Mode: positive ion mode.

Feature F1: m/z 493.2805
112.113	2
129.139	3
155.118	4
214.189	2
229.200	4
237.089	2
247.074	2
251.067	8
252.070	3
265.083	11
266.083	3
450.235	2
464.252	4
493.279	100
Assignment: Tentatively O=C1C2c3cc(ccc3OC2c2ccc(O)cc2)C2CC(O)=NCCCN1CCCCNCCCN2 or a related isomer (C28H36N4O4, [M+H]+). This scan alone may not settle the call. Eluted at 2.5 min.
Peaks: 493.279 = precursor; 464.252 = C27H34N3O4+ (CH3N lost); 450.235 = C26H32N3O4+ (C2H5N lost); 266.083 = C16H12NO3+; 237.089 = C11H13N2O4+; 155.118 = C8H15N2O+; 129.139 = C7H17N2+; 112.113 = C7H14N+
Candidates for C28H36N4O4 [M+H]+, with the chance of each: O=C1C2c3cc(ccc3OC2c2ccc(O)cc2)C2CC(O)=NCCCN1CCCCNCCCN2 (0.34); O=C1CC2NCCCNCCCCN(CCCN1)C(=O)C1c3c(cccc32)OC1c1ccc(O)cc1 (0.10); O=C1CC2NCCCNCCCCN(CCCN1)C(=O)C=Cc1ccc(O)c(c1)Oc1ccc2cc1 (0.05); other (0.51)

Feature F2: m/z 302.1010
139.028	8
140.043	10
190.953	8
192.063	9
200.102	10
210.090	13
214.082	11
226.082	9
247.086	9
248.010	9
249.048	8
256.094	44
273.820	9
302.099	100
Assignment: Losses from the precursor: CH2O2 to 256.094. Formula candidates: C14H15F3NO3+ 0.16. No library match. Eluted at 3.2 min.

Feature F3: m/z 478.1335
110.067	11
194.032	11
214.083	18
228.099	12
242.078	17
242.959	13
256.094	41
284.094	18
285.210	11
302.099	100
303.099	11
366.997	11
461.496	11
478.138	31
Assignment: Tentative composition C22H24NO11+. This scan alone may not settle the call. Eluted at 2.9 min.
Peaks: 478.138 = precursor; 303.099 = C20H15O3+; 284.094 = C16H14NO4+

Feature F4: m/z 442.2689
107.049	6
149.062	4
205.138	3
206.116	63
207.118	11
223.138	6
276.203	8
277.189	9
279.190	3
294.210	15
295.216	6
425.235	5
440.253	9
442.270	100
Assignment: Tentative composition C25H36N3O4+. This scan alone may not settle the call. Eluted at 2.6 min.

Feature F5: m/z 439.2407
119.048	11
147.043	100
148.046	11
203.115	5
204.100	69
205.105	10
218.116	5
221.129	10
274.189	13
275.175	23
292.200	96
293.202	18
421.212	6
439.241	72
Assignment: Tentatively Dicoumaroyl Spermidine, O=C(C=Cc1ccc(O)cc1)NCCCCNCCCNC(=O)C=Cc1ccc(O)cc1 or a related isomer (C25H31N3O4, [M+H]+). The selected precursor is its M+1 isotope peak. Eluted at 2.8 min.

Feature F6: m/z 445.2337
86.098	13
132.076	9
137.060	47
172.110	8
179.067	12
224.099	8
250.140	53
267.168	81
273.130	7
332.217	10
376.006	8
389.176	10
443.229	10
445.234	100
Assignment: Tentatively JBIR-94, COc1cc(CCC(=O)NCCCCNC(=O)CCc2ccc(O)c(OC)c2)ccc1O or a related isomer (C24H32N2O6, [M+H]+). Eluted at 3.1 min.
Peaks: 179.067 = C5H11N2O5+; 137.060 = C8H9O2+; 86.098 = C5H12N+
Candidates for C24H32N2O6 [M+H]+, with the chance of each: JBIR-94, COc1cc(CCC(=O)NCCCCNC(=O)CCc2ccc(O)c(OC)c2)ccc1O (0.40); other (0.60)

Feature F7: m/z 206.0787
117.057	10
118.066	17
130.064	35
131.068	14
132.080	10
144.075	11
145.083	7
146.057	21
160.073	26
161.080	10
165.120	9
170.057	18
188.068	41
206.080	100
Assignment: Tentative composition C9H13NNaO3+. This scan alone may not settle the call. Eluted at 2.6 min.
Peaks: 206.080 = precursor; 188.068 = C9H11NNaO2+ (H2O lost); 160.073 = C8H11NNaO+ (CH2O2 lost); 146.057 = C7H9NNaO+ (C2H4O2 lost); 132.080 = C9H10N+ (H3NaO3 lost); 130.064 = C9H8N+ (H5NaO3 lost); 118.066 = C8H8N+ (CH5NaO3 lost)

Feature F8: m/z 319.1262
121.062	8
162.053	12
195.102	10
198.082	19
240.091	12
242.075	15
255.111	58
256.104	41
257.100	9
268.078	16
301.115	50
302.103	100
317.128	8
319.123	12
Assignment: C16H19N2O5+; most likely C16H18N2O5 as [M+H]+. No structure assigned. This scan alone may not settle the call. Eluted at 3.0 min.
Peaks: 302.103 = C16H16NO5+ (NH3 lost); 195.102 = C11H15O3+
Candidates for C16H18N2O5 [M+H]+, with the chance of each: C=CC1=C(C)C(=O)NC1(O)C=C1NC(=O)C(CCC(=O)O)=C1C (0.13); C=CC1=C(C)C(=O)NC1=CC1(O)NC(=O)C(CCC(=O)O)=C1C (0.06); C=CC1=C(C)C(O)(C=C2NC(=O)C(CCC(=O)O)=C2C)NC1=O (0.04); other (0.77)

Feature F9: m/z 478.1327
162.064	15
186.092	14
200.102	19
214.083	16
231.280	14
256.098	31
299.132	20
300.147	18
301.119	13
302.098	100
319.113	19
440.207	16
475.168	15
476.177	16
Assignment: Tentative composition C22H24NO11+. This scan alone may not settle the call. Eluted at 2.9 min.

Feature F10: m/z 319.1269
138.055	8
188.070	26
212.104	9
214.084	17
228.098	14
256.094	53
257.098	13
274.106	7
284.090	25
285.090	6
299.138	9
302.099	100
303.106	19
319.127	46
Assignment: The ion is C16H19N2O5+. Eluted at 3.2 min.

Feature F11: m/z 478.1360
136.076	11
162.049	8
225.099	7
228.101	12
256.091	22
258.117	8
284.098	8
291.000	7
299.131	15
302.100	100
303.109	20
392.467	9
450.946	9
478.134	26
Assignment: The ion is C22H24NO11+. This scan alone may not settle the call. Eluted at 3.0 min.
Peaks: 478.134 = precursor; 303.109 = C13H19O8+; 228.101 = C14H14NO2+; 136.076 = C8H10NO+

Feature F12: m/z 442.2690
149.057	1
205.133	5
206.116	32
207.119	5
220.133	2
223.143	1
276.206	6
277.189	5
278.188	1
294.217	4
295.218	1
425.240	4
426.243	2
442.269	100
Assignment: C25H36N3O4+; most likely C25H35N3O4 as [M+H]+. No structure assigned. Eluted at 2.6 min.
Peaks: 442.269 = precursor; 294.217 = C16H28N3O2+; 276.206 = C16H26N3O+; 220.133 = C13H18NO2+; 206.116 = C12H16NO2+; 205.133 = C12H17N2O+
Candidates for C25H35N3O4 [M+H]+, with the chance of each: NCCCCN(CCCNC(=O)CCc1ccc(O)cc1)C(=O)CCc1ccc(O)cc1 (in silico) (0.11); O=C(CCc1ccc(O)cc1)NCCCCNCCCNC(=O)CCc1ccc(O)cc1 (in silico) (0.05); other (0.84)

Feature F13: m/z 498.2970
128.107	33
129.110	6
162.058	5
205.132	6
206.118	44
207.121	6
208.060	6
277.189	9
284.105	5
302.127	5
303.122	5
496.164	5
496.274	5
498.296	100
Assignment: No formula scored well. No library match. Eluted at 2.7 min.

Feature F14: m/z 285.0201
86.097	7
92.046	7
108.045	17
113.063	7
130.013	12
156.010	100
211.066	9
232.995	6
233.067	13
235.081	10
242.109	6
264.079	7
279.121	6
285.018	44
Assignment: Tentatively Sulfachloropyridazine, Nc1ccc(S(=O)(=O)Nc2ccc(Cl)nn2)cc1 (C10H9ClN4O2S, [M+H]+). Likely class: Benzene and substituted derivatives. Eluted at 2.5 min.
Peaks: 285.018 = precursor; 108.045 = C6H6NO+
Candidates for C10H9ClN4O2S [M+H]+, with the chance of each: Sulfachloropyridazine, Nc1ccc(S(=O)(=O)Nc2ccc(Cl)nn2)cc1 (0.58); Sulfaclozine, Nc1ccc(S(=O)(=O)Nc2cncc(Cl)n2)cc1 (0.35); sulfachlorpyrazine, Nc1ccc(S(=O)(=O)Nc2cnc(Cl)cn2)cc1 (0.03); other (0.04)

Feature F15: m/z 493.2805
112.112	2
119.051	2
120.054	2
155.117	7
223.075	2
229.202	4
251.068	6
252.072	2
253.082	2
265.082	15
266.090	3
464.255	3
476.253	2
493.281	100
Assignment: The ion is C28H37N4O4+. Eluted at 2.5 min.

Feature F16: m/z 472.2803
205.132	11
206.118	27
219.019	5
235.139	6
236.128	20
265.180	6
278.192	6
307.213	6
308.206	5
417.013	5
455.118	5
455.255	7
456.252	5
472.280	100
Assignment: Tentative composition C26H38N3O5+. This scan alone may not settle the call. Eluted at 2.7 min.
Peaks: 472.280 = precursor; 456.252 = C25H34N3O5+ (CH4 lost); 455.255 = C26H35N2O5+ (NH3 lost); 278.192 = C20H24N+; 265.180 = C16H25O3+; 236.128 = C13H18NO3+; 206.118 = C12H16NO2+

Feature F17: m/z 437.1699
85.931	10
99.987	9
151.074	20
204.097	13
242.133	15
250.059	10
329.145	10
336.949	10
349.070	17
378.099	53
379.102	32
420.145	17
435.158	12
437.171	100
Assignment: Tentative composition C24H25N2O6+. This scan alone may not settle the call. Eluted at 3.2 min.

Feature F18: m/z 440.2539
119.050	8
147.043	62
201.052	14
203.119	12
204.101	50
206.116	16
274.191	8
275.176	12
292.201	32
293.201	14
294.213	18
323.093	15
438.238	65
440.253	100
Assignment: C25H34N3O4+; most likely C25H33N3O4 as [M+H]+. No structure assigned. Eluted at 2.8 min.
Peaks: 440.253 = precursor; 292.201 = C16H26N3O2+; 275.176 = C16H23N2O2+; 274.191 = C16H24N3O+; 206.116 = C12H16NO2+; 204.101 = C12H14NO2+; 203.119 = C12H15N2O+; 119.050 = C8H7O+

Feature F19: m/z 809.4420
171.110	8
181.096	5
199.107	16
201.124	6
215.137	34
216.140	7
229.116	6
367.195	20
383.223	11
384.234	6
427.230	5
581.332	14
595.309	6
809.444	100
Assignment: Tentative composition C37H61N8O12+. Eluted at 2.5 min.
Peaks: 809.444 = precursor; 201.124 = C9H17N2O3+; 181.096 = C9H13N2O2+

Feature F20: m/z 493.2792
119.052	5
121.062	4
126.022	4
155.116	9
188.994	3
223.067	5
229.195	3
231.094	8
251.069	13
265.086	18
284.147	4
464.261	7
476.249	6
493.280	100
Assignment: The ion is C28H37N4O4+. This scan alone may not settle the call. Eluted at 2.4 min.

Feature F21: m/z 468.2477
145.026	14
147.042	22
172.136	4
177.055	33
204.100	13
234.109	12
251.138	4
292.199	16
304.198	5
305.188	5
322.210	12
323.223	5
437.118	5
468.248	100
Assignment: Tentatively COc1cc(C=CC(=O)NCCCCNCCCNC(=O)C=Cc2ccc(O)cc2)ccc1O or a related isomer (C26H33N3O5, [M+H]+). Eluted at 2.8 min.
Peaks: 468.248 = precursor; 251.138 = C13H19N2O3+; 234.109 = C8H16N3O5+; 177.055 = C10H9O3+
Candidates for C26H33N3O5 [M+H]+, with the chance of each: COc1cc(C=CC(=O)NCCCNCCCCNC(=O)C=Cc2ccc(O)cc2)ccc1O (0.20); COc1cc(C=CC(=O)NCCCCNCCCNC(=O)C=Cc2ccc(O)cc2)ccc1O (0.20); COc1cc(C=CC(=O)N(CCCN)CCCCNC(=O)C=Cc2ccc(O)cc2)ccc1O (0.05); COc1cc(C=CC(=O)NCCCCN(CCCN)C(=O)C=Cc2ccc(O)cc2)ccc1O (0.05); other (0.50)

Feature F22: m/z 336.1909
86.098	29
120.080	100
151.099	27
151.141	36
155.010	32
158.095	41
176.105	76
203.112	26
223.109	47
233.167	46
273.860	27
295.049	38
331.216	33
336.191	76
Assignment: Tentative composition C17H26N3O4+. This scan alone may not settle the call. Eluted at 2.9 min.

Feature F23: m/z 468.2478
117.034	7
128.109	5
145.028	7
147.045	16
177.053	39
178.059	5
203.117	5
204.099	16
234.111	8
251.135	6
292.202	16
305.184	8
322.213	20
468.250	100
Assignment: Tentatively COc1cc(C=CC(=O)NCCCCNCCCNC(=O)C=Cc2ccc(O)cc2)ccc1O or a related isomer (C26H33N3O5, [M+H]+). Eluted at 2.9 min.
Peaks: 468.250 = precursor; 322.213 = C17H28N3O3+; 305.184 = C17H25N2O3+; 292.202 = C16H26N3O2+; 234.111 = C13H16NO3+; 204.099 = C7H14N3O4+; 203.117 = C12H15N2O+; 147.045 = C9H7O2+; 145.028 = C9H5O2+; 117.034 = C8H5O+
Candidates for C26H33N3O5 [M+H]+, with the chance of each: COc1cc(C=CC(=O)NCCCCNCCCNC(=O)C=Cc2ccc(O)cc2)ccc1O (0.21); COc1cc(C=CC(=O)NCCCNCCCCNC(=O)C=Cc2ccc(O)cc2)ccc1O (0.09); COc1cc(C=CC(=O)N(CCCCN)CCCNC(=O)C=Cc2ccc(O)cc2)ccc1O (0.07); COc1cc(C=CC(=O)N(CCCN)CCCCNC(=O)C=Cc2ccc(O)cc2)ccc1O (0.07); other (0.56)

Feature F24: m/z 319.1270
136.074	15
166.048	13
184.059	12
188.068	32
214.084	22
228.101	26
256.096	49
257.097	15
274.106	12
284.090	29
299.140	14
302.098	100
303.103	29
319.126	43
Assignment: The ion is C16H19N2O5+. Eluted at 3.2 min.
Peaks: 319.126 = precursor; 284.090 = C16H14NO4+ (H2O + NH3 lost); 274.106 = C15H16NO4+ (CH3NO lost); 256.096 = C15H14NO3+ (CH5NO2 lost); 228.101 = C14H14NO2+ (C2H5NO3 lost); 184.059 = C8H10NO4+

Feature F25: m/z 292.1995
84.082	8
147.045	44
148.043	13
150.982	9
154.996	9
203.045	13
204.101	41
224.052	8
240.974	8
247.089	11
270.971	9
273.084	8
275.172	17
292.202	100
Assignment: Tentative composition C16H26N3O2+. This scan alone may not settle the call. Eluted at 2.8 min.

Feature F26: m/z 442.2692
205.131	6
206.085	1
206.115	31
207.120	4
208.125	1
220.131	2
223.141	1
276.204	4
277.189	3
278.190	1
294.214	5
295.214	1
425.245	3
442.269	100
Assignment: C25H36N3O4+; most likely C25H35N3O4 as [M+H]+. No structure assigned. Eluted at 2.6 min.

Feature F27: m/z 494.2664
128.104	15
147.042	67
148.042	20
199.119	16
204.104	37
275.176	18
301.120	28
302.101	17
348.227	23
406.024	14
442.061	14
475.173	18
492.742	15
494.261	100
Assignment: Tentative composition C28H36N3O5+. This scan alone may not settle the call. Eluted at 2.9 min.
Peaks: 494.261 = precursor; 348.227 = C19H30N3O3+; 302.101 = C16H16NO5+; 301.120 = C16H17N2O4+; 275.176 = C16H23N2O2+; 204.104 = C12H14NO2+

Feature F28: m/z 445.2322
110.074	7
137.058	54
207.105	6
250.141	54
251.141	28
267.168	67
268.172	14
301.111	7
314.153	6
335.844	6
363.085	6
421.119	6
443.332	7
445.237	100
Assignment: Tentative composition C24H33N2O6+. Eluted at 3.1 min.
Peaks: 445.237 = precursor; 314.153 = C22H20NO+; 251.141 = C13H19N2O3+
Candidates for C24H32N2O6 [M+H]+, with the chance of each: JBIR-94, COc1cc(CCC(=O)NCCCCNC(=O)CCc2ccc(O)c(OC)c2)ccc1O (0.40); other (0.60)

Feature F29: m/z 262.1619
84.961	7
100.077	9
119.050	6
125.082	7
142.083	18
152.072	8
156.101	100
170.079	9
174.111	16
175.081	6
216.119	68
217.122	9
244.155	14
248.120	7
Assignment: Losses from the precursor: C2H6O to 216.119. No formula scored well. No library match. Eluted at 2.4 min.

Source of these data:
Source: Homo sapiens
Acquired on: impact
Preparation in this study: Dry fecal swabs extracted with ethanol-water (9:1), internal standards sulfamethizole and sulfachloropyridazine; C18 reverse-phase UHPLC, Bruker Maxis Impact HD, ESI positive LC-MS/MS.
Clinical group: healthy
Method: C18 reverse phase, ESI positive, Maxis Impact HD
Material: feces
Extract: ethanol-water (9:1)
Time: day 2
Project: Malawi Legume Study
